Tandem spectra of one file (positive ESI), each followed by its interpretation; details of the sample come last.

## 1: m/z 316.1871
84.0815:15[C5H10N+] 86.0971:42[C5H12N+] 102.0551:16[C4H8NO2+] 110.0712:26[C5H8N3+] 116.0705:76[C5H10NO2+] 128.1081:33[C7H14NO+ (C7H12N2O4 lost)] 129.1027:26[C6H13N2O+ (C8H13NO4 lost)] 130.0648:38[C9H8N+ (C5H18N2O5 lost)] 130.0851:12[C6H12NO2+ (C8H14N2O3 lost)] 142.0855:16[C7H12NO2+ (C7H14N2O3 lost)] 159.0910:14[C10H11N2+ (C4H15NO5 lost)] 169.1323:15[C9H17N2O+ (C5H9NO4 lost)] 173.1292:100[C8H17N2O2+ (C6H9NO3 lost)] 188.0722:18[C11H10NO2+ (C3H16N2O3 lost)]
Annotation: C14H26N3O5+; most likely C14H25N3O5 as [M+H]+. No structure assigned. Confidence 0.83. RT 124 s.
Structure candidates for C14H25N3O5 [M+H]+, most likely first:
- Thr-Val-Pro, CC(C)C(NC(=O)C(N)C(C)O)C(=O)N1CCCC1C(=O)O 0.20
- Ser-Leu-Pro, CC(C)CC(NC(=O)C(N)CO)C(=O)N1CCCC1C(=O)O 0.11
- Ser-Ile-Pro, CCC(C)C(NC(=O)C(N)CO)C(=O)N1CCCC1C(=O)O 0.10
- Leu-Ser-Pro, CC(C)CC(N)C(=O)NC(CO)C(=O)N1CCCC1C(=O)O 0.07
- Val-Thr-Pro, CC(C)C(N)C(=O)NC(C(=O)N1CCCC1C(=O)O)C(C)O 0.03
- none of these 0.49

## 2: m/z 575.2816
120.0815:51[C8H10N+] 215.1398:46[C10H19N2O3+] 216.1004:20 217.0830:27 217.1340:89[C13H17N2O+] 226.1182:56[C10H16N3O3+] 227.1021:26 229.1158:19 243.1336:26 245.1286:54[C14H17N2O2+] 331.1604:70 428.2136:100 429.2179:20 575.2834:32[C27H39N6O8+ (precursor)]
Annotation: Likely NC(=O)CCC(NC(=O)C1CCCN1C(=O)C1CCCN1C(=O)C(N)Cc1ccccc1)C(=O)NC(CO)C(=O)O or a close isomer (C27H38N6O8, [M+H]+). Class: Polypeptides. Confidence 0.73. RT 119 s.
Structure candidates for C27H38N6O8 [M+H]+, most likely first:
- NC(=O)CCC(NC(=O)C1CCCN1C(=O)C1CCCN1C(=O)C(N)Cc1ccccc1)C(=O)NC(CO)C(=O)O 0.73
- none of these 0.27

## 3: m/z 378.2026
102.0535:6[C4H8NO2+] 110.0709:7[C5H8N3+] 116.0710:21[C5H10NO2+] 119.0515:8 129.1016:7[C6H13N2O+] 136.0761:100[C8H10NO+] 137.0787:10 197.1275:6[C10H17N2O2+ (C9H11NO3 lost)] 233.1280:8[C13H17N2O2+ (C6H11NO3 lost)] 235.1431:19[C13H19N2O2+ (C6H9NO3 lost)] 253.0629:6 271.0762:10 279.1359:7[C14H19N2O4+ (C5H9NO lost)] 297.0506:6
Annotation: Likely Tyr-Val-Pro, CC(C)C(NC(=O)C(N)Cc1ccc(O)cc1)C(=O)N1CCCC1C(=O)O or a close isomer (C19H27N3O5, [M+H]+). Confidence 0.73. RT 123 s.
Structure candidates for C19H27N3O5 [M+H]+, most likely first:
- Tyr-Val-Pro, CC(C)C(NC(=O)C(N)Cc1ccc(O)cc1)C(=O)N1CCCC1C(=O)O 0.73
- none of these 0.27

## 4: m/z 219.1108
103.0545:6[C8H7+ (C4H8N2O2 lost)] 110.0702:7 115.0535:5[C9H7+ (C3H8N2O2 lost)] 117.0719:9 127.0553:5[C10H7+ (C2H8N2O2 lost)] 128.0548:4 129.0703:4[C10H9+ (C2H6N2O2 lost)] 130.0659:9[C9H8N+ (C3H7NO2 lost)] 143.0734:17 144.0810:100[C10H10N+ (C2H5NO2 lost)] 145.0619:5 145.0843:20 146.0596:5[C9H8NO+ (C3H7NO lost)] 155.0595:7[C10H7N2+ (C2H8O2 lost)]
Annotation: C12H15N2O2+; most likely C12H14N2O2 as [M+H]+. No structure assigned. Confidence 0.84. RT 126 s.

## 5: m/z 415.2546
86.0968:14[C5H12N+] 110.0710:12[C5H8N3+] 116.0717:14[C5H10NO2+] 143.1174:15[C7H15N2O+] 169.1333:25[C9H17N2O+] 173.0926:12[C7H13N2O3+] 183.1495:100[C10H19N2O+] 197.1296:28[C10H17N2O2+] 211.1441:45[C11H19N2O2+] 219.1354:38[C9H19N2O4+ (C10H16N2O2 lost)] 229.1542:16[C11H21N2O3+ (C8H14N2O3 lost)] 298.1808:14 316.1860:45[C14H26N3O5+ (C5H9NO lost)] 317.1876:12
Annotation: C19H35N4O6+; most likely C19H34N4O6 as [M+H]+. No structure assigned. Confidence 0.89. RT 117 s.

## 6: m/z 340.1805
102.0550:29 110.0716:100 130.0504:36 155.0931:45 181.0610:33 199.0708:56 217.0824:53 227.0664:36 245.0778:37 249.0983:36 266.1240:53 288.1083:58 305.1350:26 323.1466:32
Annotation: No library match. No confident formula. Small ions: 102.0550 C4H8NO2+. RT 112 s.

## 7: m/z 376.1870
86.0970:33[C5H12N+] 110.0717:23[C5H8N3+] 116.0708:67[C5H10NO2+] 120.0806:27[C8H10N+] 129.1013:17[C6H13N2O+] 136.0757:97[C8H10NO+] 148.0593:17[C5H10NO4+] 155.0794:12 165.0997:18 233.1292:100[C13H17N2O2+ (C6H9NO3 lost)] 234.1310:19 261.1458:21 271.0696:12 279.1341:21[C14H19N2O4+ (C5H7NO lost)]
Annotation: Ion formula probably C19H26N3O5+. Confidence 0.58. RT 116 s.
Structure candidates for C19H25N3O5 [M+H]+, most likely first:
- Tyr-Pro-Pro, NC(Cc1ccc(O)cc1)C(=O)N1CCCC1C(=O)N1CCCC1C(=O)O 0.20
- Pro-Tyr-Pro, O=C(NC(Cc1ccc(O)cc1)C(=O)N1CCCC1C(=O)O)C1CCCN1 0.14
- none of these 0.66

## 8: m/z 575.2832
120.0801:46[C8H10N+] 199.1080:65[C9H15N2O3+] 215.1417:20 216.0959:39 217.0820:37 217.1346:71[C13H17N2O+] 226.1192:32[C10H16N3O3+] 227.1032:88 234.1087:19[C8H16N3O5+] 245.1297:54[C14H17N2O2+] 331.1613:72 428.2127:100 429.2162:19 575.2846:36[C27H39N6O8+ (precursor)]
Annotation: Likely NC(=O)CCC(NC(=O)C1CCCN1C(=O)C1CCCN1C(=O)C(N)Cc1ccccc1)C(=O)NC(CO)C(=O)O or a close isomer (C27H38N6O8, [M+H]+). Confidence 0.71. RT 123 s.
Structure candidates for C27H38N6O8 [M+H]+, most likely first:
- NC(=O)CCC(NC(=O)C1CCCN1C(=O)C1CCCN1C(=O)C(N)Cc1ccccc1)C(=O)NC(CO)C(=O)O 0.71
- none of these 0.29

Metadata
Source given for the study: environmental samples
MS platform: maXis
Preparation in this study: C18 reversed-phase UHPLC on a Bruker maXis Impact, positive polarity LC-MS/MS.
Material: bacterial isolate
Setting: cave
Study: Cave Bacteria Metabolic Profiling
